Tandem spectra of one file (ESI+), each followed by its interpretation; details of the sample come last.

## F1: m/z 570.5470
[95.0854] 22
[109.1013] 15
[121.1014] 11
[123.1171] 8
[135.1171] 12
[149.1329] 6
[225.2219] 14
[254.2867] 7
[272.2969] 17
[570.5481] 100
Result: By mass alone: 149.1329 C11H17+, 135.1171 C10H15+, 123.1171 C9H15+, 121.1014 C9H13+, 109.1013 C8H13+, 95.0854 C7H11+. Formula: undetermined. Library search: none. Retention 939 s.

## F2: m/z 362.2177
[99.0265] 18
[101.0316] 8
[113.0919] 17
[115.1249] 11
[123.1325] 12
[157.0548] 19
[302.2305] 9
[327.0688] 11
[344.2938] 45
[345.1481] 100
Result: Ion formula C17H32NO7+; adduct and structure open. This scan alone may not settle the call. Retention 1017 s.

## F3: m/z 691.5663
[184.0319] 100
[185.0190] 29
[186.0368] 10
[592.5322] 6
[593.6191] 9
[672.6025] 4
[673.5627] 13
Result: Likely inorganic or metal-containing ion. This scan alone may not settle the call. Retention 1030 s.

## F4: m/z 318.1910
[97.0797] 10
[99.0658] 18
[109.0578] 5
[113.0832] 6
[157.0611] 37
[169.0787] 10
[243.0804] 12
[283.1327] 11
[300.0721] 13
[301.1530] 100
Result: Ion formula C15H28NO6+; adduct and structure open. This scan alone may not settle the call. Retention 862 s.

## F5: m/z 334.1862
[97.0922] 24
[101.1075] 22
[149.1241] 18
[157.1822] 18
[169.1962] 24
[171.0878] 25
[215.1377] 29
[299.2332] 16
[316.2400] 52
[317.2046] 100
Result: By mass alone: 171.0878 C6H11N4O2+, 101.1075 C5H13N2+. Formula: undetermined. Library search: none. Retention 884 s.

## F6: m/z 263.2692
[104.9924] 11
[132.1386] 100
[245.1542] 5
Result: Ion formula probably C14H35N2O2+. Retention 891 s.

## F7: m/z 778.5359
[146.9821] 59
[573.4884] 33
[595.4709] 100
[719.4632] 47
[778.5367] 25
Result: Neutral losses: C3H9N to 719.4632. Fragments: 719.4632 C39H69NaO8P+, 146.9821 C2H5NaO4P+. Ion formula probably C42H78NNaO8P+. Class: Glycerophospholipids. Retention 1028 s.

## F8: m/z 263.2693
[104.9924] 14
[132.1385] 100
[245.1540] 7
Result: Ion formula probably C14H35N2O2+. Retention 828 s.

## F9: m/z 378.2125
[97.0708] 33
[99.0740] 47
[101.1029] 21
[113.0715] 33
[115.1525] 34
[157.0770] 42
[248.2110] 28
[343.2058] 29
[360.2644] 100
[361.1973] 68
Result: By mass alone: 113.0715 C5H9N2O+. Formula: undetermined. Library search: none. Retention 1000 s.

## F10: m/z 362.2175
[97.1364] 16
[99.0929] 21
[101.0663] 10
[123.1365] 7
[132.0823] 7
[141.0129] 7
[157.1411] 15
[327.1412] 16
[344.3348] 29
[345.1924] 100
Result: Neutral losses: NH3 to 345.1924. Likely formula C17H28O7 ([M+NH4]+, ion C17H32NO7+). This scan alone may not settle the call. Retention 831 s.

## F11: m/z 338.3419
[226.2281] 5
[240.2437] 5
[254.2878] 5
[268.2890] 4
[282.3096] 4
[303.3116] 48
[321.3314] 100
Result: Ion formula C22H44NO+; adduct and structure open. This scan alone may not settle the call. Some main peaks are unassigned, so the spectrum may be mixed. Retention 843 s.

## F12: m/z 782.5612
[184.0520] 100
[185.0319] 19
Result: Ion formula probably C44H79NO8P+. The selected precursor is its M+2 isotope peak. Retention 1011 s.

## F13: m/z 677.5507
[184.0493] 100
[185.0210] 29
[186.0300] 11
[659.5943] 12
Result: Ion formula probably C37H76N2O6P+. The selected precursor is its M+2 isotope peak. Retention 956 s.

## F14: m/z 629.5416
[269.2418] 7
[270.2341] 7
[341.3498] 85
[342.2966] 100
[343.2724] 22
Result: Ion formula probably C41H71O4+. The selected precursor is its M+2 isotope peak. Retention 1023 s.

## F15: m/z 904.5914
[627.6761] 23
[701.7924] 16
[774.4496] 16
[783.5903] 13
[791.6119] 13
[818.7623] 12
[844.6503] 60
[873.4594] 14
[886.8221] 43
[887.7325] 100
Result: Ion formula probably C47H87NO13P+. Retention 1028 s.

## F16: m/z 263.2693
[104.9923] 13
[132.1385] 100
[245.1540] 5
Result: Ion formula probably C14H35N2O2+. Retention 864 s.

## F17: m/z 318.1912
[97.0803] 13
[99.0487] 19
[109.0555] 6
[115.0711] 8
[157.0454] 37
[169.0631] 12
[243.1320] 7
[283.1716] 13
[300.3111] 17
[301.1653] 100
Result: Neutral losses: NH3 to 301.1653. Ion formula C15H28NO6+; adduct and structure open. This scan alone may not settle the call. Retention 911 s.

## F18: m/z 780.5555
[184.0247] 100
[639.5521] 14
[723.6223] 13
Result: Likely the lipid PC 36:5 (C44H78NO8P, [M+H]+). Another ion of the same compound would help confirm this. Retention 979 s.

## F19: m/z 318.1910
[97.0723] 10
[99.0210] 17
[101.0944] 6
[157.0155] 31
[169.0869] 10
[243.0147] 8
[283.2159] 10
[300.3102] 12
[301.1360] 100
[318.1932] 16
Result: Ion formula probably C15H28NO6+. This scan alone may not settle the call. Some main peaks are unassigned, so the spectrum may be mixed. Retention 941 s.

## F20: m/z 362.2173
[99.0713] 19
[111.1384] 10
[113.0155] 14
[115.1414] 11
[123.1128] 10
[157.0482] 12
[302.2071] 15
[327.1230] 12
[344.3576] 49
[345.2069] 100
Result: Ion formula C17H32NO7+; adduct and structure open. This scan alone may not settle the call. Retention 877 s.

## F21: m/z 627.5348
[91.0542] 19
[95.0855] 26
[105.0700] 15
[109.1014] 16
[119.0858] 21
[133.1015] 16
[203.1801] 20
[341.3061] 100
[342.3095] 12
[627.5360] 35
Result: Peaks explained: 341.3061 C21H41O3+, 95.0855 C7H11+. Ion formula probably C41H71O4+. Retention 1013 s.

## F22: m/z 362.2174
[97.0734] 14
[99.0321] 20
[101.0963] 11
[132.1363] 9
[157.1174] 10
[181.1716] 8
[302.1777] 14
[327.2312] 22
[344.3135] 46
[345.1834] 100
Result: Ion formula C17H32NO7+; adduct and structure open. This scan alone may not settle the call. Retention 936 s.

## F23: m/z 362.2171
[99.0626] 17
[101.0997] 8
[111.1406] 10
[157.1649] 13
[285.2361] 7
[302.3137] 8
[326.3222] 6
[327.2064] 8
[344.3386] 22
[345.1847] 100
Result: Ion formula C17H32NO7+; adduct and structure open. This scan alone may not settle the call. Retention 974 s.

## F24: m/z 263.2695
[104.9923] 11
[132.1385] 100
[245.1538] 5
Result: Ion formula probably C14H35N2O2+. Retention 974 s.

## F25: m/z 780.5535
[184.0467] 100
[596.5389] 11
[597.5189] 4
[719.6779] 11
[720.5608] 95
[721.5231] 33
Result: Ion formula probably C44H79NO8P+. Retention 1028 s.

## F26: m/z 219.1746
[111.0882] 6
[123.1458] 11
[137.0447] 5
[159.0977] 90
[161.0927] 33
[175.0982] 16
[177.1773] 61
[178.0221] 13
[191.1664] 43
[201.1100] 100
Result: Ion formula probably C15H23O+. This scan alone may not settle the call. Retention 872 s.

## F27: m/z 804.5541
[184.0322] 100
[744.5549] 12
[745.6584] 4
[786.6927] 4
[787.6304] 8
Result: Ion formula probably C46H79NO8P+. This scan alone may not settle the call. Retention 995 s.

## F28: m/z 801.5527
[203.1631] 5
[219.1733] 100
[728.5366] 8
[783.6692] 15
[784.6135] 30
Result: Ion formula probably C48H73N4O6+. Retention 875 s.
Structure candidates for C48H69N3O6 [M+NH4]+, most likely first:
Irganox 3114, CC(C)(C)c1cc(Cn2c(=O)n(Cc3cc(C(C)(C)C)c(O)c(C(C)(C)C)c3)c(=O)n(Cc3cc(C(C)(C)C)c(O)c(C(C)(C)C)c3)c2=O)cc(C(C)(C)C)c1O 0.22
other 0.78

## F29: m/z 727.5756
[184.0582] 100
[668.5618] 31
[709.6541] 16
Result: Ion formula probably C41H80N2O6P+. This scan alone may not settle the call. Some main peaks are unassigned, so the spectrum may be mixed. Retention 1026 s.

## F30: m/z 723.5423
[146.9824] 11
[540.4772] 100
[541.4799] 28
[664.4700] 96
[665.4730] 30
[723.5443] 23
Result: Neutral losses: C3H9N to 664.4700. Tentatively the lipid SM 34:2;O2 (C39H77N2O6P, [M+Na]+). Retention 977 s.

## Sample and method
Mass spectrometer: LTQ Velos ETD
Run details: run type: pooled QC; method: LC-MS/MS lipidomics positive mode
Dataset: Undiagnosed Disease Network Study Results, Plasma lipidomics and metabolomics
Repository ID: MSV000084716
